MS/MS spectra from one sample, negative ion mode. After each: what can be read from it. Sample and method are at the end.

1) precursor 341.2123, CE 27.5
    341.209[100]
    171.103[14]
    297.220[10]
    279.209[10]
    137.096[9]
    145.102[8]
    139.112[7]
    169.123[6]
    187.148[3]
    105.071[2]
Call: Fragments with one fitting formula: 171.103 C9H15O3-, 105.071 C8H9-. No formula scored well. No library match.

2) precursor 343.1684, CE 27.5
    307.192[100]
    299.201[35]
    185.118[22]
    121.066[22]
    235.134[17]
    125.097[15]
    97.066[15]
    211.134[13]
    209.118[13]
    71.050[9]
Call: Ion formula probably C18H28ClO4-. (p = 0.60).
Peak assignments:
- 71.050 = C4H7O-
- 97.066 = C6H9O-
- 121.066 = C8H9O-
- 125.097 = C8H13O-
- 185.118 = C10H17O3-
- 209.118 = C12H17O3-
- 211.134 = C12H19O3-
- 235.134 = C14H19O3-
- 307.192 = C18H27O4- (loss of HCl)

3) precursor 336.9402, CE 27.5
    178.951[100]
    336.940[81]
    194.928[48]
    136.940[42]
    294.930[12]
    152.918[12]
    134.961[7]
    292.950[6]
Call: Likely inorganic or metal-containing ion. (p = 0.80).

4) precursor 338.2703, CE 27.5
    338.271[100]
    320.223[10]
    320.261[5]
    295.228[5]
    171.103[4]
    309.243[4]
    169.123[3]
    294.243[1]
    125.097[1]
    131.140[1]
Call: Composition C20H36NO3-; not identified further. (p = 0.99).
Peak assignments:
- 125.097 = C8H13O-
- 169.123 = C10H17O2-
- 171.103 = C9H15O3-
- 294.243 = C18H32NO2- (loss of C2H4O)
- 295.228 = C18H31O3- (loss of C2H5N)
- 309.243 = C19H33O3- (loss of CH3N)
- 320.261 = C20H34NO2- (loss of H2O)
- 338.271 = precursor

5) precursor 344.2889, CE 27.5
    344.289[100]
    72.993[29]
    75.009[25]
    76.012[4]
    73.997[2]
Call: Fragments with one fitting formula: 75.009 C2H3O3-, 72.993 C2HO3-. No formula scored well. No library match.

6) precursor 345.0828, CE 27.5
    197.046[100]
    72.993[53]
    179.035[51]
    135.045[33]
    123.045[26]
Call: C14H17O10-; most likely C14H18O10 as [M-H]-. No structure assigned. (p = 0.80).
Peak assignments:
- 72.993 = C2HO3-
- 123.045 = C7H7O2-
- 135.045 = C8H7O2-
- 179.035 = C9H7O4-
- 197.046 = C9H9O5-

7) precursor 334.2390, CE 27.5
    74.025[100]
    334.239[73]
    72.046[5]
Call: Tentatively the lipid FA 18:3 amide of glycine (C20H33NO3, [M-H]-). (p = 0.54).
Peak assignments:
- 72.046 = C3H6NO-
- 74.025 = C2H4NO2-
- 334.239 = precursor

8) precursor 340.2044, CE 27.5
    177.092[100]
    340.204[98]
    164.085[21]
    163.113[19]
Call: Fragments with one fitting formula: 163.113 C11H15O-. Ranked ion formulas (unconfirmed): C20H26N3O2- (86% of fragment height); C18H31NO3P- (86% of fragment height); C19H31ClNO2- (86% of fragment height). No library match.

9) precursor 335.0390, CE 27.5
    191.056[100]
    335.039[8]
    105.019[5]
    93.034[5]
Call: Ranked ion formulas (unconfirmed): C8H16O12P- (100% of fragment height). If right, neutral C8H17O12P, [M-H]-. Assuming C8H16O12P-: assigned ions: 191.056 C7H11O6-, 105.019 C3H5O4-, 93.034 C6H5O-. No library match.

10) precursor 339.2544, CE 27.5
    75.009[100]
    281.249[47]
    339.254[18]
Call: Tentatively the lipid FA 18:1 ester of glycolic acid (C20H36O4, [M-H]-). (p = 0.56).
Peak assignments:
- 75.009 = C2H3O3-
- 281.249 = C18H33O2- (loss of C2H2O2)
- 339.254 = precursor

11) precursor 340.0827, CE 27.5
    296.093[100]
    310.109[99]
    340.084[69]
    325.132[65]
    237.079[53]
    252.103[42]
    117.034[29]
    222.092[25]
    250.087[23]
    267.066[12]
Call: Ion formula probably C18H14NO6-. (p = 0.64).
Peak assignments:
- 117.034 = C8H5O-
- 222.092 = C15H12NO-
- 237.079 = C15H11NO2-•
- 250.087 = C16H12NO2- (loss of C2H2O4)
- 252.103 = C16H14NO2- (loss of C2O4)
- 267.066 = C16H11O4- (loss of C2H3NO2)
- 296.093 = C17H14NO4- (loss of CO2)
- 340.084 = precursor

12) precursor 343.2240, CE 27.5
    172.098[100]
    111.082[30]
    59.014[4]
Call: Ion formula probably C17H31N2O5-. (p = 0.57).
Peak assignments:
- 59.014 = C2H3O2-
- 111.082 = C7H11O-
- 172.098 = C8H14NO3-

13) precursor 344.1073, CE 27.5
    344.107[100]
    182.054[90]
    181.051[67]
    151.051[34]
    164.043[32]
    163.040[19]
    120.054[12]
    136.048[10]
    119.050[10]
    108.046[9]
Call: Mass differences fit C6H10O5 to 182.054, C6H12O6 to 164.043. Fragments with one fitting formula: 108.046 C6H6NO-. No formula scored well. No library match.

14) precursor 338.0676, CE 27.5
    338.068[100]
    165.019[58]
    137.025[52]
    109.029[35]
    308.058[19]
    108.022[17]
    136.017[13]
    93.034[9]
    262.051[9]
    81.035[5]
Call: Ion formula probably C18H12NO6-. (p = 0.84).
Peak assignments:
- 81.035 = C5H5O-
- 93.034 = C6H5O-
- 108.022 = C6H4O2-•
- 109.029 = C6H5O2-
- 136.017 = C7H4O3-•
- 137.025 = C7H5O3-
- 165.019 = C8H5O4-
- 338.068 = precursor

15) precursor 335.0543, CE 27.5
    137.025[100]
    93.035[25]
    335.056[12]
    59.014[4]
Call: Ion formula probably C13H16ClO8-. (p = 0.79).
Peak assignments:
- 59.014 = C2H3O2-
- 93.035 = C6H5O-
- 137.025 = C7H5O3-
- 335.056 = precursor

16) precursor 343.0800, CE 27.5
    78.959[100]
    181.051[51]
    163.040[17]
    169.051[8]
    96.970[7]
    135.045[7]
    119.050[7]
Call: Ranked ion formulas (unconfirmed): C11H20O10P- (97% of fragment height). Assuming C11H20O10P-: main product ions: 181.051 C9H9O4-, 169.051 C8H9O4-, 163.040 C9H7O3-, 135.045 C8H7O2-, 119.050 C8H7O-, 96.970 H2O4P-, 78.959 O3P-. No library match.

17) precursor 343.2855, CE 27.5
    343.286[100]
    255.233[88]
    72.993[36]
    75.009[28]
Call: C20H39O4-; most likely C20H40O4 as [M-H]-. No structure assigned. Likely class: Fatty Acyls. (p = 0.79).
Peak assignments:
- 72.993 = C2HO3-
- 75.009 = C2H3O3-
- 255.233 = C16H31O2- (loss of C4H8O2)
- 343.286 = precursor

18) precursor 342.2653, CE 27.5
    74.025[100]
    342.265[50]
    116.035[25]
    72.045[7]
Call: C19H36NO4-; most likely C19H37NO4 as [M-H]-. No structure assigned. Likely class: Carboxylic acids and derivatives. (p = 1.00).
Peak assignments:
- 72.045 = C3H6NO-
- 74.025 = C2H4NO2-
- 116.035 = C4H6NO3-
- 342.265 = precursor

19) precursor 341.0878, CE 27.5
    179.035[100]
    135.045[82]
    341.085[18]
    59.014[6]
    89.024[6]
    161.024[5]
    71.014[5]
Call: [M-H]- of C15H18O9; probably Caffeic acid 3-glucoside, O=C(O)C=Cc1ccc(O)c(OC2OC(CO)C(O)C(O)C2O)c1 or a near isomer. Likely class: Organooxygen compounds. (p = 0.86).
Peak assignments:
- 59.014 = C2H3O2-
- 71.014 = C3H3O2-
- 89.024 = C3H5O3-
- 135.045 = C8H7O2-
- 161.024 = C9H5O3-
- 179.035 = C9H7O4-
- 341.085 = precursor
Structure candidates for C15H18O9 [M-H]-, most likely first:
- Glucocaffeic acid, O=C(O)C=Cc1ccc(OC2OC(CO)C(O)C(O)C2O)c(O)c1 10%
- Caffeic acid hexoside, O=C(C=Cc1ccc(O)c(O)c1)OC1OC(CO)C(O)C(O)C1O 10%
- Caffeic acid 3-glucoside, O=C(O)C=Cc1ccc(O)c(OC2OC(CO)C(O)C(O)C2O)c1 6%
- not listed 74%

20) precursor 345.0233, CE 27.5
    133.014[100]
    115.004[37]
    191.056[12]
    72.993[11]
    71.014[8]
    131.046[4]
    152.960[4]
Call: Ranked ion formulas (unconfirmed): C9H14O12P- (94% of fragment height). If right, neutral C9H15O12P, [M-H]-. Assuming C9H14O12P-: main product ions: 191.056 C7H11O6-, 152.960 C2H2O6P-, 133.014 C4H5O5-, 115.004 C4H3O4-, 72.993 C2HO3-, 71.014 C3H3O2-. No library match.

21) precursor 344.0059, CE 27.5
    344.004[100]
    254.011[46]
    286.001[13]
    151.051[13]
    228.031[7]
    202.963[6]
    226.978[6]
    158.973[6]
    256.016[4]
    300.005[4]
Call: Ion formula probably C16H10NO4S2-. (p = 0.51).
Peak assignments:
- 254.011 = C14H8NS2- (loss of C2H2O4)
- 286.001 = C14H8NO2S2- (loss of C2H2O2)
- 344.004 = precursor

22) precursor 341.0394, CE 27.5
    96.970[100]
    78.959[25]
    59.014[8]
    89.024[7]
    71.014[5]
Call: Fragments with one fitting formula: 89.024 C3H5O3-, 59.014 C2H3O2-. Ranked ion formulas (unconfirmed): C10H14ClN2O9- (100% of fragment height). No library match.

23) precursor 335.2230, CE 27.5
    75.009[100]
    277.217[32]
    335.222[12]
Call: C20H31O4-; most likely C20H32O4 as [M-H]-. No structure assigned. (p = 0.89).
Peak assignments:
- 75.009 = C2H3O3-
- 277.217 = C18H29O2- (loss of C2H2O2)
- 335.222 = precursor

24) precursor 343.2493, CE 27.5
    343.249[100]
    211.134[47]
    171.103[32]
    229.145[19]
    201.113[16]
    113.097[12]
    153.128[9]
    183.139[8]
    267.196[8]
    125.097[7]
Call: Probably FA 19:1;O3, C19H36O5, as [M-H]-. (p = 0.81).
Peak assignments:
- 113.097 = C7H13O-
- 125.097 = C8H13O-
- 153.128 = C10H17O-
- 171.103 = C9H15O3-
- 183.139 = C11H19O2-
- 201.113 = C10H17O4-
- 211.134 = C12H19O3-
- 229.145 = C12H21O4-
- 267.196 = C16H27O3- (loss of C3H8O2)
- 343.249 = precursor

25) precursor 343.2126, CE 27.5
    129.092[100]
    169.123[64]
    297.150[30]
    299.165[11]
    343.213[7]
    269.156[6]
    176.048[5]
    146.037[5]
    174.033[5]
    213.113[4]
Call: Ion formula probably C18H31O6-. (p = 0.69).
Peak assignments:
- 129.092 = C7H13O2-
- 169.123 = C10H17O2-
- 213.113 = C11H17O4-
- 343.213 = precursor

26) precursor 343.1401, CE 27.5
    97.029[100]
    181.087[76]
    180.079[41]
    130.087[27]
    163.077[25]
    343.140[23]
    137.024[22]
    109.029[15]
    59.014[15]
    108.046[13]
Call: C16H23O8-; most likely C16H24O8 as [M-H]-. No structure assigned. (p = 0.84).
Peak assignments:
- 59.014 = C2H3O2-
- 97.029 = C5H5O2-
- 109.029 = C6H5O2-
- 137.024 = C7H5O3-
- 163.077 = C10H11O2-
- 180.079 = C10H12O3-•
- 181.087 = C10H13O3-
- 343.140 = precursor
Structure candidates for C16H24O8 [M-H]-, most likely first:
- Iridotrial glucoside, CC1CCC2C(C=O)=COC(OC3OC(CO)C(O)C(O)C3O)C12 29%
- CC(CCc1ccc(O)c(O)c1)OC1OC(CO)C(O)C(O)C1O 5%
- CCCc1c(O)ccc(OC2OC(CO)C(O)C(O)C2O)c1CO 4%
- not listed 62%

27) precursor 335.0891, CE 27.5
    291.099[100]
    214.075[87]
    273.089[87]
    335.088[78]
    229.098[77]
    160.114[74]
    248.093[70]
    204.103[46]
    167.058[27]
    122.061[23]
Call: Mass differences fit CO2 to 291.099. Fragments with one fitting formula: 122.061 C7H8NO-. Ranked ion formulas (unconfirmed): C15H15N2O7- (93% of fragment height). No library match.

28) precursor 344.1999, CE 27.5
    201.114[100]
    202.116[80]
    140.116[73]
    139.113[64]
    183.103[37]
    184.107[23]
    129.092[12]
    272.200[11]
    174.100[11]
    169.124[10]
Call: Fragments with one fitting formula: 169.124 C10H17O2-, 139.113 C9H15O-, 129.092 C7H13O2-. No formula scored well. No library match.

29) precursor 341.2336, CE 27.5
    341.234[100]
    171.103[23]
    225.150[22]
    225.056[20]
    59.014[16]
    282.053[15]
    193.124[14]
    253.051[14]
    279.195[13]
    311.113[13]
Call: Ion formula probably C19H33O5-. (p = 0.90).
Peak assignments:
- 59.014 = C2H3O2-
- 171.103 = C9H15O3-
- 193.124 = C12H17O2-
- 225.150 = C13H21O3-
- 341.234 = precursor

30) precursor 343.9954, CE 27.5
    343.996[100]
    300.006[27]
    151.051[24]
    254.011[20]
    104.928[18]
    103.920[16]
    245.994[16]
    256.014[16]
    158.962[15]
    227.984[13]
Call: Mass differences fit CO2 to 300.006. No formula scored well. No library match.

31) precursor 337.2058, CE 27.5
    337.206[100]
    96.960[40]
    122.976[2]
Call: [M-H]- of C16H34O5S; probably 2-tetradecoxyethyl hydrogen sulfate, CCCCCCCCCCCCCCOCCOS(=O)(=O)O or a near isomer. (p = 0.79).
Peak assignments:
- 96.960 = HO4S-
- 122.976 = C2H3O4S-
- 337.206 = precursor
Structure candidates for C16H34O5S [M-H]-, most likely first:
- 2-tetradecoxyethyl hydrogen sulfate, CCCCCCCCCCCCCCOCCOS(=O)(=O)O 79%
- not listed 21%

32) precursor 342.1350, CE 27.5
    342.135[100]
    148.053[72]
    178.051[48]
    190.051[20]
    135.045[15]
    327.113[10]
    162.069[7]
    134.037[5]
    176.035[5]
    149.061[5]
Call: [M-H]- of C19H21NO5; best candidate, uncertain: n-feruloyl-3-methoxytyramine, COc1cc(C=CC(=O)NCCc2ccc(O)c(OC)c2)ccc1O. Likely class: Cinnamic acids and derivatives. (p = 0.53).
Peak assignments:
- 135.045 = C8H7O2-
- 148.053 = C9H8O2-•
- 149.061 = C9H9O2-
- 176.035 = C9H6NO3-
- 178.051 = C9H8NO3-
- 190.051 = C10H8NO3-
- 327.113 = C18H17NO5-•
- 342.135 = precursor
Structure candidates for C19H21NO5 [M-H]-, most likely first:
- n-feruloyl-3-methoxytyramine, COc1cc(C=CC(=O)NCCc2ccc(O)c(OC)c2)ccc1O 53%
- COc1ccc(CCNC(=O)C=Cc2ccc(O)c(O)c2)cc1OC 6%
- Feruloyl O-methyldopamine, COc1ccc(CCNC(=O)C=Cc2ccc(O)c(OC)c2)cc1O 4%
- COc1ccc(C=CC(=O)NCCc2ccc(O)c(OC)c2)cc1O 3%
- not listed 34%

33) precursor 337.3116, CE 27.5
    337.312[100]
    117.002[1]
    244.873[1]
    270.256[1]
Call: C22H41O2-; most likely C22H42O2 as [M-H]-. No structure assigned.

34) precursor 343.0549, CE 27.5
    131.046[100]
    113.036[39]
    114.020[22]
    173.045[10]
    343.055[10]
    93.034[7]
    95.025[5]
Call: Fragments with one fitting formula: 114.020 C4H4NO3-, 113.036 C4H5N2O2-. No formula scored well. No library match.

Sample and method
Species named by the depositors: Coptis chinensis
MS platform: Q Exactive
Data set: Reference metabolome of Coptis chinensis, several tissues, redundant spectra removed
